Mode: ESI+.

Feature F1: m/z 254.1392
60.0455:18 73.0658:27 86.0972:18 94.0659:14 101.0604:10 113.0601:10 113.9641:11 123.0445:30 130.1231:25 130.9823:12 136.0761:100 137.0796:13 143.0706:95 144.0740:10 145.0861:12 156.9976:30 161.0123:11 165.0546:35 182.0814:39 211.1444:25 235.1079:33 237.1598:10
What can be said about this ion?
Small ions: 136.0761 C8H10NO+, 130.1231 C7H16NO+, 123.0445 C7H7O2+, 113.0601 C6H9O2+, 101.0604 C5H9O2+, 94.0659 C6H8N+, 86.0972 C5H12N+. Possible markers: 136.0761 (tyrosine immonium), 86.0972 (leucine or isoleucine immonium). Tentative formulas, best first: C13H20NO4+ (score 0.30, explains 57%). Retention time: 221 s.

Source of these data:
Sample origin: Fusarium fujikuroi
Mass spectrometer: Q Exactive
Study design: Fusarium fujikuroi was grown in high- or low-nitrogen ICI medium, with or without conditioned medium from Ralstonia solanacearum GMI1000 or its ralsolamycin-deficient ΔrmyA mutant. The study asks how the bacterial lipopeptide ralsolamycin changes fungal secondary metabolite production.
Treatment: conditioned medium of R. solanacearum GMI1000 (ralsolamycin producer)
Medium: high-nitrogen ICI medium (60 mM NH4NO3)
Material: culture extract
Data set: Fusarium
